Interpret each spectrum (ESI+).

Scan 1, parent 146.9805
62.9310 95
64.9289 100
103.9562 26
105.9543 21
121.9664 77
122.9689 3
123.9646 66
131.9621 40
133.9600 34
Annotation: Reads as inorganic or metal-containing ion. Estimated probability 0.80. Retention 13.2 min.

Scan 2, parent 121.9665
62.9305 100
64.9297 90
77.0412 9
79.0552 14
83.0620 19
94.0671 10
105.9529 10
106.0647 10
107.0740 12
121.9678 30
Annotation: Reads as inorganic or metal-containing ion. Estimated probability 0.80. Retention 13.2 min.

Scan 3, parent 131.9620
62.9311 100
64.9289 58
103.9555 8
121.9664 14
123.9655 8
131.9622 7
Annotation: Reads as inorganic or metal-containing ion. Estimated probability 0.80. Retention 13.2 min.

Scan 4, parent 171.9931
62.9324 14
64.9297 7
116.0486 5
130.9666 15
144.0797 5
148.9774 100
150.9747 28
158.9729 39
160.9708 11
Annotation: Reads as inorganic or metal-containing ion. Estimated probability 0.80. Retention 13.2 min.

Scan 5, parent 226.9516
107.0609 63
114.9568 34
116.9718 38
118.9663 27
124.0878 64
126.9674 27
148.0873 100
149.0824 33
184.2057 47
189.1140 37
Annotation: Reads as inorganic or metal-containing ion. This scan alone may not settle the call. Estimated probability 0.78. Retention 13.2 min.

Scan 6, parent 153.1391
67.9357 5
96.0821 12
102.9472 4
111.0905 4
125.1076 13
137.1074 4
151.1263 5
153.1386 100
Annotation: Ion formula C9H17N2+; adduct and structure open. This scan alone may not settle the call. Retention 13.2 min.

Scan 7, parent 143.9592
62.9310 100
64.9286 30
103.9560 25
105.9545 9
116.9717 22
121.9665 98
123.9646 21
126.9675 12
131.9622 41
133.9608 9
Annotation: Reads as inorganic or metal-containing ion. Estimated probability 0.80. Retention 13.2 min.

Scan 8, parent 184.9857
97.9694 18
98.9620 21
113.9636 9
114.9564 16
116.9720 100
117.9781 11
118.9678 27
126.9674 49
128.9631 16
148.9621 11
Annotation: Reads as inorganic or metal-containing ion. Estimated probability 0.80. Retention 13.2 min.

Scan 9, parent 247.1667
107.0611 8 C6H7N2+
124.0872 100 C6H10N3+
148.0874 26 C8H10N3+
165.1139 11 C8H13N4+
Annotation: Ion formula probably C12H19N6+. Estimated probability 0.74. Retention 13.2 min.

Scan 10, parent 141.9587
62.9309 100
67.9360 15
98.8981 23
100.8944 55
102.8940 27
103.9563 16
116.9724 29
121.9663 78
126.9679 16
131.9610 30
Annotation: Reads as inorganic or metal-containing ion. Estimated probability 0.80. Retention 13.2 min.

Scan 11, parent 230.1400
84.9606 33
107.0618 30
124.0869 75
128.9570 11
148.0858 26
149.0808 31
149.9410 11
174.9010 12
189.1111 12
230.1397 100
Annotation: Ion formula probably C12H16N5+. Another ion of the same compound would help confirm this. Retention 13.3 min.

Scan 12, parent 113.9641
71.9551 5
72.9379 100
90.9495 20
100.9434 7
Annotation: Reads as inorganic or metal-containing ion. Estimated probability 0.80. Retention 13.3 min.

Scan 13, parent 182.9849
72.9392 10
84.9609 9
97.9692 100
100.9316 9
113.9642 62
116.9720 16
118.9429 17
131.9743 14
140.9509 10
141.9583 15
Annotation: Reads as inorganic or metal-containing ion. Estimated probability 0.80. Retention 13.4 min.

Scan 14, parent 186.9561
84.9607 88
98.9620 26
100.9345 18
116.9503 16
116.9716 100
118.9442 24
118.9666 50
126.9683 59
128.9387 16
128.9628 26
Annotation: Reads as inorganic or metal-containing ion. Estimated probability 0.80. Retention 13.4 min.

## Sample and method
Organism: Homo sapiens
MS platform: maXis
Preparation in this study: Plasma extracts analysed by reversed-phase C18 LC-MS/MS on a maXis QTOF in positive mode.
Material: blood plasma
Method: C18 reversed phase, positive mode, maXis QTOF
Project: ONR - Human-Plasma - QTOF
Keywords: human, plasma
Repository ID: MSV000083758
